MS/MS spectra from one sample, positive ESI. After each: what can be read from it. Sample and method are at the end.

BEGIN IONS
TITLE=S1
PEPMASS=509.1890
86.0971 59 C5H12N+
102.0543 26
120.0799 62
129.1023 26
130.0528 23
136.0766 106 C8H10NO+
143.1185 33
159.0926 27
187.1084 71 C8H15N2O3+
197.1295 27
201.1237 43 C9H17N2O3+
213.0867 24
223.1099 24
235.1434 26
243.0887 561 C12H11N4O2+
244.0923 109
244.1305 30
263.1395 36
284.1611 74 C13H22N3O4+
359.1311 30
377.1459 999 C17H21N4O6+
378.1496 176
END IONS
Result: Likely formula C22H28N4O10 ([M+H]+, ion C22H29N4O10+). Retention 219 s.
Chance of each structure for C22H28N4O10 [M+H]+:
Lampteroflavin, Cc1cc2nc3c(=O)[nH]c(=O)nc-3n(CC(O)C(O)C(O)COC3OC(CO)C(O)C3O)c2cc1C: 19%
Cc1cc2nc3c(=O)n(C4OC(CO)C(O)C4O)c(=O)nc-3n(CC(O)C(O)C(O)CO)c2cc1C (in silico): 15%
other: 66%

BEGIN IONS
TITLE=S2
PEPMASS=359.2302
86.0966 789 C5H12N+
87.1001 74
98.0239 100 C4H4NO2+
110.0234 56 C5H4NO2+
110.0713 60 C5H8N3+
116.0710 83 C5H10NO2+
120.0816 131 C8H10N+
129.1045 52
132.1025 148 C6H14NO2+
138.0931 99
141.1027 569 C7H13N2O+
143.1183 73 C7H15N2O+
155.1184 957 C8H15N2O+
156.1216 116
166.0865 210 C9H12NO2+
183.1136 513 C9H15N2O2+
200.1396 999 C9H18N3O2+
201.1237 231 C9H17N2O3+
212.0909 57
213.1240 63 C10H17N2O3+
229.1149 56
283.1712 56
END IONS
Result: [M+H]+ of C16H30N4O5; a weak lead is Asn-Ile-Leu, CCC(C)C(NC(=O)C(N)CC(N)=O)C(=O)NC(CC(C)C)C(=O)O or something close to it. Retention 223 s.

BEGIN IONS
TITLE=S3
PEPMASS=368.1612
86.0966 23
91.0539 89 C7H7+
110.0705 27
118.0662 33
119.0493 128 C8H7O+
120.0810 64 C8H10N+
129.1026 22
130.0644 40 C9H8N+
132.0801 47 C9H10N+
136.0760 999 C8H10NO+
137.0788 86
144.0810 37
146.0604 145 C9H8NO+
147.0641 23
159.0920 87 C10H11N2+
170.0618 25
188.0705 630 C11H10NO2+
189.0725 61
191.0854 27
205.0986 58 C11H13N2O2+
260.1080 40 C18H14NO+
END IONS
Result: [M+H]+ of C20H21N3O4; probably YW dipeptide, NC(Cc1ccc(O)cc1)C(=O)NC(Cc1c[nH]c2ccccc12)C(=O)O or a near isomer. Retention 223 s.
Chance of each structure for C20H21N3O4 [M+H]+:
YW dipeptide, NC(Cc1ccc(O)cc1)C(=O)NC(Cc1c[nH]c2ccccc12)C(=O)O: 73%
other: 27%

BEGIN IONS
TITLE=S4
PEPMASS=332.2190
84.0436 39
86.0966 509 C5H12N+
87.0563 22
87.1024 21
97.0641 24
105.0676 26
106.0510 28
110.0714 73 C5H8N3+
110.0939 22
120.0815 232 C8H10N+
128.1071 270 C7H14NO+
129.1086 24
132.0842 27
132.1049 30
136.0741 21
143.1203 67
158.0589 23
159.0904 39
173.1290 999 C8H17N2O2+
174.1312 105
201.1228 32
225.1025 24
END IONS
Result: [M+H]+ of C15H29N3O5; a weak lead is Ser-Ile-Leu, CCC(C)C(NC(=O)C(N)CO)C(=O)NC(CC(C)C)C(=O)O or something close to it. Likely class: Carboxylic acids and derivatives. Retention 224 s.
Chance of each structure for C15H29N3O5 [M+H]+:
Ser-Ile-Ile, CCC(C)C(NC(=O)C(NC(=O)C(N)CO)C(C)CC)C(=O)O: 16%
Ser-Ile-Leu, CCC(C)C(NC(=O)C(N)CO)C(=O)NC(CC(C)C)C(=O)O: 10%
Ser-Leu-Leu, CC(C)CC(NC(=O)C(CC(C)C)NC(=O)C(N)CO)C(=O)O: 4%
Ser-Leu-Ile, CCC(C)C(NC(=O)C(CC(C)C)NC(=O)C(N)CO)C(=O)O: 4%
other: 66%

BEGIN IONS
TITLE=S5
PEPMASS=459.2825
84.0439 203 C4H6NO+
86.0965 982 C5H12N+
116.0715 213 C5H10NO2+
120.0801 247 C8H10N+
132.1026 356 C6H14NO2+
136.0754 358 C8H10NO+
143.1174 339 C7H15N2O+
171.1121 370 C8H15N2O2+
171.1489 765 C9H19N2O+
183.1127 460 C9H15N2O2+
185.1649 759 C10H21N2O+
187.1454 220
197.1293 340 C10H17N2O2+
201.1263 295 C12H15N3+•
213.1605 246 C11H21N2O2+
215.1386 376 C10H19N2O3+
217.0829 262 C8H13N2O5+
229.1187 722 C10H17N2O4+
229.1557 504 C11H21N2O3+
243.1351 999 C11H19N2O4+
244.1347 201 C15H18NO2+
263.1385 354
END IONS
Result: Likely formula C21H38N4O7 ([M+H]+, ion C21H39N4O7+). Retention 226 s.
Chance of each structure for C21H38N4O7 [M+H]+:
CC(C)CC(NC(=O)C(CCC(=O)O)NC(=O)C(NC(=O)C(N)C(C)C)C(C)C)C(=O)O (in silico): 8%
CCC(C)C(NC(=O)C(CCC(=O)O)NC(=O)C(NC(=O)C(N)C(C)C)C(C)C)C(=O)O (in silico): 3%
other: 89%

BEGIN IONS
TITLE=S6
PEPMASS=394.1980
86.0970 252 C5H12N+
102.0545 103 C4H8NO2+
103.0536 77 C8H7+
110.0698 220
116.0708 106 C5H10NO2+
120.0811 999 C8H10N+
121.0844 146
136.0758 217 C8H10NO+
150.0600 70
156.0763 72 C6H10N3O2+
166.0652 68 C12H8N+
169.1358 73
172.1151 170
177.1027 71 C10H13N2O+
201.1245 109 C9H17N2O3+
217.1367 158
221.0953 85 C16H13O+
229.1182 120 C10H17N2O4+
234.1294 75
249.1215 166
283.0885 211
343.1647 97
END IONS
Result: Best ion formula, uncertain: C19H28N3O6+. Retention 227 s.
Chance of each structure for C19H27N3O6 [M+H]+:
Leu-Asp-Phe, CC(C)CC(N)C(=O)NC(CC(=O)O)C(=O)NC(Cc1ccccc1)C(=O)O: 8%
Phe-Asp-Ile, CCC(C)C(NC(=O)C(CC(=O)O)NC(=O)C(N)Cc1ccccc1)C(=O)O: 7%
Leu-Phe-Asp, CC(C)CC(N)C(=O)NC(Cc1ccccc1)C(=O)NC(CC(=O)O)C(=O)O: 6%
Phe-Leu-Asp, CC(C)CC(NC(=O)C(N)Cc1ccccc1)C(=O)NC(CC(=O)O)C(=O)O: 5%
Phe-Ile-Asp, CCC(C)C(NC(=O)C(N)Cc1ccccc1)C(=O)NC(CC(=O)O)C(=O)O: 5%
other: 69%

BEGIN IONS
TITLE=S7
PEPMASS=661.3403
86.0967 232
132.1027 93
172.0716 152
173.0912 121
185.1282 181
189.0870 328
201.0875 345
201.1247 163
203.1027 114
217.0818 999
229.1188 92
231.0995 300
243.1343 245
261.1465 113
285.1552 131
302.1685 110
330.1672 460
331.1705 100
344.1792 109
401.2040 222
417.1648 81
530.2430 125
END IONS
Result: Small ions: 172.0716 C6H10N3O3+, 132.1027 C6H14NO2+, 86.0967 C5H12N+. Possible markers: 86.0967 (leucine or isoleucine immonium). Retention 230 s.

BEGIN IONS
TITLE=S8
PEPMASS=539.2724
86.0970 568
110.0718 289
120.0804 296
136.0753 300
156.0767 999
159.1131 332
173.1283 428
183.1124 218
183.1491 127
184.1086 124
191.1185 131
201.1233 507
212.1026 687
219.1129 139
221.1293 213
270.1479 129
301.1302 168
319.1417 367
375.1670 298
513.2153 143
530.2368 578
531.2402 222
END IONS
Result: Small ions: 159.1131 C7H15N2O2+, 156.0767 C6H10N3O2+, 120.0804 C8H10N+, 86.0970 C5H12N+. Possible markers: 120.0804 (phenylalanine immonium), 86.0970 (leucine or isoleucine immonium). Retention 231 s.

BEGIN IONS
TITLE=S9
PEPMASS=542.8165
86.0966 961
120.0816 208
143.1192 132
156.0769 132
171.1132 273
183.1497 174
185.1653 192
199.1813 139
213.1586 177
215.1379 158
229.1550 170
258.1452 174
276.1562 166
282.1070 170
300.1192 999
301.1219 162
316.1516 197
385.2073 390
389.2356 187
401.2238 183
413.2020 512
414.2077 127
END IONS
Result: Small ions: 171.1132 C8H15N2O2+, 156.0769 C6H10N3O2+, 120.0816 C8H10N+, 86.0966 C5H12N+. Possible markers: 120.0816 (phenylalanine immonium), 86.0966 (leucine or isoleucine immonium). Retention 233 s.

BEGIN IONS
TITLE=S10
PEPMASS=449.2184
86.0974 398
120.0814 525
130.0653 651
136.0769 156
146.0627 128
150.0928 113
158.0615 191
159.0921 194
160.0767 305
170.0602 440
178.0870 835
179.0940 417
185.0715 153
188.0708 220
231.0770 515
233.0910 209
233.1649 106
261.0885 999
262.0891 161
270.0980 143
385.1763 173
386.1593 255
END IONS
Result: Small ions: 159.0921 C10H11N2+, 130.0653 C9H8N+, 120.0814 C8H10N+, 86.0974 C5H12N+. Possible markers: 159.0921 (tryptophan immonium), 130.0653 (indole methylene), 120.0814 (phenylalanine immonium). Retention 240 s.

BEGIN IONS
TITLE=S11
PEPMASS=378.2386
86.0964 311 C5H12N+
102.0566 26
120.0807 999 C8H10N+
121.0841 94
130.0655 38
136.0770 32
159.0913 41 C10H11N2+
183.1493 49 C10H19N2O+
185.0575 34
185.1655 50 C10H21N2O+
188.0699 20
201.0907 23
228.9397 27
229.1552 253 C11H21N2O3+
230.1577 32
231.1703 60 C11H23N2O3+
233.1653 214 C14H21N2O+
234.1663 24
245.1257 26
END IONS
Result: [M+H]+ of C20H31N3O4; a weak lead is Phe-Leu-Val, CC(C)CC(NC(=O)C(N)Cc1ccccc1)C(=O)NC(C(=O)O)C(C)C or something close to it. Retention 241 s.

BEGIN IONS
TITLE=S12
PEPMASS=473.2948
86.0965 999 C5H12N+
120.0809 301 C8H10N+
132.1022 190 C6H14NO2+
143.1182 198 C7H15N2O+
183.1118 185
185.1646 592 C10H21N2O+
187.1080 232 C8H15N2O3+
187.1432 216
197.1300 340
199.1801 507 C11H23N2O+
200.1402 231 C9H18N3O2+
212.0926 271 C10H14NO4+
213.1611 293 C11H21N2O2+
215.1398 345 C10H19N2O3+
227.1748 240 C12H23N2O2+
228.1335 238 C10H18N3O3+
229.1173 278
229.1547 205 C11H21N2O3+
243.1335 690 C11H19N2O4+
246.1431 247
247.1148 247
342.2060 164 C21H28NO3+
END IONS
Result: Likely formula C22H40N4O7 ([M+H]+, ion C22H41N4O7+). A better scan would help confirm this. Retention 241 s.

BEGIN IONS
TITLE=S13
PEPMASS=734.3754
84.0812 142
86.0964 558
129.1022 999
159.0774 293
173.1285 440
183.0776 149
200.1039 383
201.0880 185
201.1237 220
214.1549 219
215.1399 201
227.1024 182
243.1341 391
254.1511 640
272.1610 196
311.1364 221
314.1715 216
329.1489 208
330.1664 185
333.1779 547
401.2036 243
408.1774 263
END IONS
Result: Small ions: 86.0964 C5H12N+, 84.0812 C5H10N+. Possible markers: 86.0964 (leucine or isoleucine immonium). Retention 244 s.

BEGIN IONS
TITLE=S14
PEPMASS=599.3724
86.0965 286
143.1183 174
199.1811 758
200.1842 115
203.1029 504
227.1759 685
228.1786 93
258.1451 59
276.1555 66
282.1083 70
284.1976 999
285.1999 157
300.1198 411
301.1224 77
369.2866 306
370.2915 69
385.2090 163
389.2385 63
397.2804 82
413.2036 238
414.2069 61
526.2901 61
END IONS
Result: Small ions: 143.1183 C7H15N2O+, 86.0965 C5H12N+. Possible markers: 86.0965 (leucine or isoleucine immonium). Retention 246 s.

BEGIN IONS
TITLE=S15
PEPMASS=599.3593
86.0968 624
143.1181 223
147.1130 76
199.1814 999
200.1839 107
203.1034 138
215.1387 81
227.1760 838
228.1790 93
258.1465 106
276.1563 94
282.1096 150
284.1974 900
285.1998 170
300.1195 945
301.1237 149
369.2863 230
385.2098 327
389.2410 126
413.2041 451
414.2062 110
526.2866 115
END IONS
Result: Small ions: 147.1130 C6H15N2O2+, 143.1181 C7H15N2O+, 86.0968 C5H12N+. Possible markers: 86.0968 (leucine or isoleucine immonium). Retention 247 s.

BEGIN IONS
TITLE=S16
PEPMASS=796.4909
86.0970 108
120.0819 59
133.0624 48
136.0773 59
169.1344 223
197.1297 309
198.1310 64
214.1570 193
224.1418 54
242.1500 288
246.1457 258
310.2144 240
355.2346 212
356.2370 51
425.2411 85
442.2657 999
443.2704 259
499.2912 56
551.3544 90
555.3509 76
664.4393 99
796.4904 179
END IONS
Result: Small ions: 169.1344 C9H17N2O+, 86.0970 C5H12N+. Retention 248 s.

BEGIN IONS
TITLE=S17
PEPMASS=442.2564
86.0967 80 C5H12N+
104.1074 224 C5H14NO+
120.0801 22
125.0004 65 C2H6O4P+
184.0737 999 C5H15NO4P+
185.0763 69
424.2451 35
442.2563 117 C19H41NO8P+ precursor
END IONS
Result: Tentatively the lipid LPC 11:0;O (C19H40NO8P, [M+H]+). Retention 257 s.

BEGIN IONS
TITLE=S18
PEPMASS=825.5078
86.0984 44
120.0813 36
155.0827 77 C7H11N2O2+
199.1813 71 C11H23N2O+
227.1750 150 C12H23N2O2+
284.1257 433
285.1305 67
300.1585 38
340.2607 52 C18H34N3O3+
369.2157 95
397.2093 327
398.2107 81
486.2566 999 C21H36N5O8+
487.2589 288
488.2579 45 C17H38N5O11+
510.2938 67
599.3438 172
600.3431 36
623.3815 60
624.3824 40 C27H54N5O11+
736.4634 59 C36H62N7O9+
825.5109 163 C39H69N8O11+ precursor
END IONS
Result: Best ion formula, uncertain: C39H69N8O11+. Retention 259 s.

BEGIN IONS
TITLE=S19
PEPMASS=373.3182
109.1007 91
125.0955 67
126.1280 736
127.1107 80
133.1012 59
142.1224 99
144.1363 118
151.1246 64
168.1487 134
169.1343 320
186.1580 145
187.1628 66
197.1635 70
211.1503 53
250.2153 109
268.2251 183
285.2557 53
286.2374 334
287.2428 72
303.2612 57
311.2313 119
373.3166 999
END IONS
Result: Small ions: 169.1343 C9H17N2O+, 133.1012 C10H13+, 126.1280 C8H16N+, 109.1007 C8H13+. Tentative formulas, best first: C19H41N4O3+ 0.17. Retention 261 s.

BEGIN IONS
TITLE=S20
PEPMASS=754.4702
86.0970 37
155.0833 66
187.0717 54 C7H11N2O4+
199.1810 122 C11H23N2O+
227.1763 187 C12H23N2O2+
228.1775 29
243.1346 70
256.1292 34
261.1471 31
284.1247 269
285.1284 75
302.1347 41 C12H20N3O6+
318.1662 53
340.2596 26
397.2079 85
415.2193 999 C18H31N4O7+
416.2223 233
417.2281 33
528.3033 102 C24H42N5O8+
529.3060 33
623.3771 33
754.4759 47 C36H64N7O10+ precursor
END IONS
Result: Best ion formula, uncertain: C36H64N7O10+. Retention 263 s.

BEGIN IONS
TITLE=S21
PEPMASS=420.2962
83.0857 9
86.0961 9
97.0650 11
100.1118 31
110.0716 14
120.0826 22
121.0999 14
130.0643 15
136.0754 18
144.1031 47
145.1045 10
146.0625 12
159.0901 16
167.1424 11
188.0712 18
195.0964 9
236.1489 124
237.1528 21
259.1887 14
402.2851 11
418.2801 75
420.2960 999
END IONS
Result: Small ions: 100.1118 C6H14N+, 97.0650 C6H9O+, 86.0961 C5H12N+, 83.0857 C6H11+. Retention 264 s.

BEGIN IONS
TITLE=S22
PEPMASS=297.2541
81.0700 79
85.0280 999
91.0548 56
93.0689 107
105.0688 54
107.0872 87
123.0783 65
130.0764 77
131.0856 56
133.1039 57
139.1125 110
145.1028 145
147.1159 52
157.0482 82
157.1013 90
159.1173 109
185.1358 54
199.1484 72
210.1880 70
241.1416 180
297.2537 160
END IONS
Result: Small ions: 139.1125 C9H15O+, 91.0548 C7H7+, 85.0280 C4H5O2+, 81.0700 C6H9+. Tentative formulas, best first: C17H33N2O2+ 0.22. Retention 275 s.

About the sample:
Source: Kyphosus
MS platform: maXis
Preparation in this study: Digesta homogenized in 50% MeOH/H2O (1:20 w/v), extracted at 4 C, dried, reconstituted with sulfadimethoxine internal standard. Kinetex polar C18 column, water/acetonitrile with 0.1% formic acid, Bruker maXis HD qToF, ESI positive, DDA.
Gut section: midgut 2
Extract: 50% MeOH/H2O
Material: gut digesta
Method: polar C18, ESI positive, DDA, maXis HD
Dataset: Fishgut Samples from Kona June 2019
Tags: fish, gut, GI tract, pyloric caecum, stomach
Repository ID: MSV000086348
